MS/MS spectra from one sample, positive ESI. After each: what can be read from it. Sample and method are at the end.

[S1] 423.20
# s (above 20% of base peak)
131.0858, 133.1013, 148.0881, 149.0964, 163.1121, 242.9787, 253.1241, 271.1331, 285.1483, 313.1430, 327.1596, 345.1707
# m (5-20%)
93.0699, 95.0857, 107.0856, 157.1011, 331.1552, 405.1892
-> Small ions: 163.1121 C11H15O+, 157.1011 C12H13+, 149.0964 C10H13O+, 133.1013 C10H13+, 131.0858 C10H11+, 107.0856 C8H11+, 95.0857 C7H11+, 93.0699 C7H9+. Observed at 8.0 min.

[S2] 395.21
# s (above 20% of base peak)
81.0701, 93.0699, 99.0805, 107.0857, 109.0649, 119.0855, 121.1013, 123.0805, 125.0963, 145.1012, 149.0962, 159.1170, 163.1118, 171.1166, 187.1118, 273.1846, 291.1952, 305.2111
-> Small ions: 171.1166 C13H15+, 163.1118 C11H15O+, 159.1170 C12H15+, 149.0962 C10H13O+, 145.1012 C11H13+, 125.0963 C8H13O+, 123.0805 C8H11O+, 121.1013 C9H13+, 119.0855 C9H11+, 109.0649 C7H9O+, 107.0857 C8H11+, 99.0805 C6H11O+, 93.0699 C7H9+, 81.0701 C6H9+. Observed at 8.1 min.

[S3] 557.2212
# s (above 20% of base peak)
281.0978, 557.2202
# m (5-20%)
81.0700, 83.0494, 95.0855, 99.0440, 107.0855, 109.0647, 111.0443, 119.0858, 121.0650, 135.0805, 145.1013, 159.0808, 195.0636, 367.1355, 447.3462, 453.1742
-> Small ions: 145.1013 C11H13+, 135.0805 C9H11O+, 121.0650 C8H9O+, 119.0858 C9H11+, 111.0443 C6H7O2+, 109.0647 C7H9O+, 107.0855 C8H11+, 99.0440 C5H7O2+, 95.0855 C7H11+, 83.0494 C5H7O+, 81.0700 C6H9+. Observed at 8.1 min.

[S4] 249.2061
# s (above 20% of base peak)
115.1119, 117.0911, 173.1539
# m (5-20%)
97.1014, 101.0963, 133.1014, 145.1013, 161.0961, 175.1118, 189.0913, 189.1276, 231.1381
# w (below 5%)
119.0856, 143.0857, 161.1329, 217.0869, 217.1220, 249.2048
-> Small ions: 173.1539 C10H21O2+, 117.0911 C6H13O2+, 115.1119 C7H15O+, 101.0963 C6H13O+. Observed at 8.1 min.

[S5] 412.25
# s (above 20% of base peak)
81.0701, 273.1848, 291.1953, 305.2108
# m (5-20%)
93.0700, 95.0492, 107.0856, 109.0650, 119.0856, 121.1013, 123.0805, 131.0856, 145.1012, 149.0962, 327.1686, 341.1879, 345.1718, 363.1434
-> Small ions: 149.0962 C10H13O+, 145.1012 C11H13+, 131.0856 C10H11+, 123.0805 C8H11O+, 121.1013 C9H13+, 119.0856 C9H11+, 109.0650 C7H9O+, 107.0856 C8H11+, 95.0492 C6H7O+, 93.0700 C7H9+, 81.0701 C6H9+. Observed at 8.1 min.

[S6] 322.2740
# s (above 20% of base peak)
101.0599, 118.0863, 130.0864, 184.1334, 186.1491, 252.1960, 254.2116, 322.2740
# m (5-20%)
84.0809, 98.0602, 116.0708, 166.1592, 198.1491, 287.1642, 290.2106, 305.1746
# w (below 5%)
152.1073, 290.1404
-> Small ions: 166.1592 C11H20N+, 152.1073 C9H14NO+, 130.0864 C6H12NO2+, 118.0863 C5H12NO2+, 116.0708 C5H10NO2+, 101.0599 C5H9O2+, 98.0602 C5H8NO+, 84.0809 C5H10N+. Observed at 8.0 min.

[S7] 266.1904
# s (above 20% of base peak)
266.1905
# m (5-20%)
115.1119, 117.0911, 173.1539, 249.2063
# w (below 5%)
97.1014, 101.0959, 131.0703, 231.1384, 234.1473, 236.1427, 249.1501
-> Small ions: 173.1539 C10H21O2+, 117.0911 C6H13O2+, 115.1119 C7H15O+, 101.0959 C6H13O+. Observed at 8.0 min.

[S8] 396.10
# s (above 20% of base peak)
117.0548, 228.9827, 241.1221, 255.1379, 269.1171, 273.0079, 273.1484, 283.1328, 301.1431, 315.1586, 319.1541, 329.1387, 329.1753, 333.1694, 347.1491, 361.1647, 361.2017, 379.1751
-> Small ions: 117.0548 C5H9O3+. Observed at 8.1 min.

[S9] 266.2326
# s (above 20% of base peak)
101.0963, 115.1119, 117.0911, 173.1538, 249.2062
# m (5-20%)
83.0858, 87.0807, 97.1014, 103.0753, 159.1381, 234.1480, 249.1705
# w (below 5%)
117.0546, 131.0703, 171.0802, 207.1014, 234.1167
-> Unassigned. Observed at 8.1 min.

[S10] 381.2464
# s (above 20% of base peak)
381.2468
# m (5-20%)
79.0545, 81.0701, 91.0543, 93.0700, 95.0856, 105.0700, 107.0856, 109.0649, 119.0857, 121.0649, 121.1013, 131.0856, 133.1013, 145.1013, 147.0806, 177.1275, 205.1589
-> Small ions: 145.1013 C11H13+, 133.1013 C10H13+, 131.0856 C10H11+, 121.1013 C9H13+, 121.0649 C8H9O+, 119.0857 C9H11+, 109.0649 C7H9O+, 107.0856 C8H11+, 105.0700 C8H9+, 95.0856 C7H11+, 93.0700 C7H9+, 91.0543 C7H7+, 81.0701 C6H9+, 79.0545 C6H7+. Possible markers: 91.0543 (benzyl or tropylium). Observed at 8.2 min.

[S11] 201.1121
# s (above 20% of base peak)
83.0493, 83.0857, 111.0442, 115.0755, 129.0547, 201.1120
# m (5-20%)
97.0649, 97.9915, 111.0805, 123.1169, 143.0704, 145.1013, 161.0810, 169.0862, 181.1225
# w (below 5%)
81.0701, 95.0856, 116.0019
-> Small ions: 169.0862 C9H13O3+, 161.0810 C7H13O4+, 143.0704 C7H11O3+, 129.0547 C6H9O3+, 123.1169 C9H15+, 115.0755 C6H11O2+, 111.0805 C7H11O+, 111.0442 C6H7O2+, 97.0649 C6H9O+, 83.0857 C6H11+, 83.0493 C5H7O+. Observed at 8.1 min.

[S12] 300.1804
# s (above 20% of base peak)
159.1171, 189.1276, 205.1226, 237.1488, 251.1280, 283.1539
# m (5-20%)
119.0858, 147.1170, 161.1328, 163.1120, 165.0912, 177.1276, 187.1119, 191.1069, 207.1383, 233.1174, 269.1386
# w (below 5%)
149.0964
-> Small ions: 165.0912 C10H13O2+, 163.1120 C11H15O+, 161.1328 C12H17+, 147.1170 C11H15+, 119.0858 C9H11+. Observed at 8.2 min.

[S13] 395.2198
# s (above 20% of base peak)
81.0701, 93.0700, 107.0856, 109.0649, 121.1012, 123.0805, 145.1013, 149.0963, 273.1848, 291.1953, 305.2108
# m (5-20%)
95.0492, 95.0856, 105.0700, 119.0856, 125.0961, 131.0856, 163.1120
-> Small ions: 163.1120 C11H15O+, 149.0963 C10H13O+, 145.1013 C11H13+, 131.0856 C10H11+, 125.0961 C8H13O+, 123.0805 C8H11O+, 121.1012 C9H13+, 119.0856 C9H11+, 109.0649 C7H9O+, 107.0856 C8H11+, 105.0700 C8H9+, 95.0856 C7H11+, 95.0492 C6H7O+, 93.0700 C7H9+, 81.0701 C6H9+. Observed at 8.1 min.

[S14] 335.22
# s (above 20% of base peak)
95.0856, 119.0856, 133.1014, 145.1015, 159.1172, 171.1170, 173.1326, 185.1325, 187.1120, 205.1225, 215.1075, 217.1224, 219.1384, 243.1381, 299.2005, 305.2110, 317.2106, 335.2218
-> Small ions: 173.1326 C13H17+, 171.1170 C13H15+, 133.1014 C10H13+, 119.0856 C9H11+, 95.0856 C7H11+. Observed at 8.1 min.

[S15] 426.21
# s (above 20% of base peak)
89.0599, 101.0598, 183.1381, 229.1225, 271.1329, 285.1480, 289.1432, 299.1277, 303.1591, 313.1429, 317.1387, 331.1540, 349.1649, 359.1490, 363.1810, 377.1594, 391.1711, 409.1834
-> Small ions: 101.0598 C5H9O2+, 89.0599 C4H9O2+. Possible markers: 89.0599 (polyethylene glycol unit). Observed at 8.1 min.

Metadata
Source given for the study: environmental samples
Instrument: Q Exactive
Study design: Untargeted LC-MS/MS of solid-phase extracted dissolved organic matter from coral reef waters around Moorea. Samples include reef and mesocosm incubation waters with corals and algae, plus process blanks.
Extract: solid-phase extraction (PPL)
Material: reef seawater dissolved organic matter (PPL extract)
Setting: coral reef, Moorea
Project: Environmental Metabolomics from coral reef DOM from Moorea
